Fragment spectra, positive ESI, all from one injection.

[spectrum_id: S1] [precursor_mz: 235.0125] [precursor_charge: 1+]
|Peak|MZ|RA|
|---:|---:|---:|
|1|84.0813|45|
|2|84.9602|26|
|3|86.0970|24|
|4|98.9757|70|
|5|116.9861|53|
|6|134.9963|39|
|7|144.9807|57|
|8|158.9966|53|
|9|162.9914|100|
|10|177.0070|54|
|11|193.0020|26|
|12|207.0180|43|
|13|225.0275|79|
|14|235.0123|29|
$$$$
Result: Likely calcium adduct ion: CaC6H11O7+. Estimated probability 0.51. Elutes at 20 s.

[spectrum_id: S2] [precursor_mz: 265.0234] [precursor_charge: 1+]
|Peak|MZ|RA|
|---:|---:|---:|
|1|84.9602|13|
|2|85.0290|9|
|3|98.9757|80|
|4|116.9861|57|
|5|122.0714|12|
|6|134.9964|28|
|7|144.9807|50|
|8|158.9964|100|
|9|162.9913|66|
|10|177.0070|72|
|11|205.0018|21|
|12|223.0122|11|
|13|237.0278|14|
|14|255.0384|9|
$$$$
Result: Likely calcium adduct ion: CaC7H13O8+. Estimated probability 0.92. Elutes at 19 s.

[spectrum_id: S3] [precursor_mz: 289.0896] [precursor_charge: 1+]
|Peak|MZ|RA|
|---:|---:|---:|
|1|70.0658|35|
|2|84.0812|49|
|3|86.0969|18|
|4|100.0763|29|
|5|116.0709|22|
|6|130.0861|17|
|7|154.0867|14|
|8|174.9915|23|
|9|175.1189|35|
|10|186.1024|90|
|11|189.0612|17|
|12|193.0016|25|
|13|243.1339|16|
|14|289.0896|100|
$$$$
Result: Tentative composition C11H14N4NaO4+. This scan alone may not settle the call. Estimated probability 0.62. Elutes at 21 s.
Annotated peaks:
  70.0658: C4H8N+
  84.0812: C5H10N+
  86.0969: C5H12N+
  100.0763: C5H10NO+
  116.0709: C5H10NO2+
  130.0861: C6H12NO2+
  154.0867: C8H12NO2+
  189.0612: C5H9N4O4+
  289.0896: C11H14N4NaO4+ (precursor)

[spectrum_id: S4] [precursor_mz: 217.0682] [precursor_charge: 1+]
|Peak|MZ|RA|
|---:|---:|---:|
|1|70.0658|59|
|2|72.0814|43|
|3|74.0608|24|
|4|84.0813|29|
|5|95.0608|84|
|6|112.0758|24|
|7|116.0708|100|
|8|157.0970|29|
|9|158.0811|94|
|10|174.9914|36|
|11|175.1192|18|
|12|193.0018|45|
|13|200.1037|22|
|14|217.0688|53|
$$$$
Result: Fragments with one fitting formula: 112.0758 C6H10NO+, 95.0608 C5H7N2+. Elutes at 21 s.

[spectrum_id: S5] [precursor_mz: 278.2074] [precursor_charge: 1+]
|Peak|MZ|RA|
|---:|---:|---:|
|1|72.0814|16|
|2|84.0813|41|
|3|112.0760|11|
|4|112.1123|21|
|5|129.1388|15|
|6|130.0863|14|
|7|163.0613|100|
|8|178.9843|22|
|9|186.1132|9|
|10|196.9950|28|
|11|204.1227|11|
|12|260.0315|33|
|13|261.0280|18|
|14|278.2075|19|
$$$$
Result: Tentative composition C12H28N3O4+. This scan alone may not settle the call. Much of the strong signal is not assigned to this ion. Elutes at 21 s.

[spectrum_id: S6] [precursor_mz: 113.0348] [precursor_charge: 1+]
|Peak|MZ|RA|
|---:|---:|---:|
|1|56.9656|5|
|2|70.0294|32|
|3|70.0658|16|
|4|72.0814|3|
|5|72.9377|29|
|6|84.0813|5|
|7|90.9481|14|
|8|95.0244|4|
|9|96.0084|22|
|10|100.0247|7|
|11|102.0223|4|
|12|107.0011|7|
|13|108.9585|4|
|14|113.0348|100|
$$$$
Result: [M+H]+ of C4H4N2O2; best candidate, uncertain: Uracil, O=c1cc[nH]c(=O)[nH]1. Elutes at 20 s.

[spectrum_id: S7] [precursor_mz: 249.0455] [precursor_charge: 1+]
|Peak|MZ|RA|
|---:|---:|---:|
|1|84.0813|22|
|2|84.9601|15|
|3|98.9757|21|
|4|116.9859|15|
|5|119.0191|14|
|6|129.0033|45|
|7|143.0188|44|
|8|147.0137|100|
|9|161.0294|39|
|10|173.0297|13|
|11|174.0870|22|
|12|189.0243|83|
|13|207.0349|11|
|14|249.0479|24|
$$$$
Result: Neutral losses: C2H2O to 207.0349, C2H4O2 to 189.0243. Elutes at 19 s.

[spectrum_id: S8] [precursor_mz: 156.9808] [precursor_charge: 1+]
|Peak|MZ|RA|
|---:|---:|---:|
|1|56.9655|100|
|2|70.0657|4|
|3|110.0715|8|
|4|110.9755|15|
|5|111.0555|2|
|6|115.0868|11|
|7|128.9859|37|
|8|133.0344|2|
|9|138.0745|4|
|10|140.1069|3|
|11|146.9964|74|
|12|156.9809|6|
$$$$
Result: Neutral losses: CO to 128.9859, CH2O2 to 110.9755. Elutes at 21 s.

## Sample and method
Species: Rattus norvegicus
Mass spectrometer: Q Exactive
Study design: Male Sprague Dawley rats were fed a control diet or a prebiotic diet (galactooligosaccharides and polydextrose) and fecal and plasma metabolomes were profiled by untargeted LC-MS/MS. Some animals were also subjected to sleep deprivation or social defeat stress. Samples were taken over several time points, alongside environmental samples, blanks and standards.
Sample: time: time point 3; sleep: sleep deprivation; latitude and longitude as deposited: 42.06 N, 87.67 W; extract: methanol-water methanol-water (1:1); treatment: control diet; strain: Sprague Dawley; method: C18 reverse phase, positive mode, Q Exactive; material: feces
Title: ONR Primary - Stool and Plasma
MassIVE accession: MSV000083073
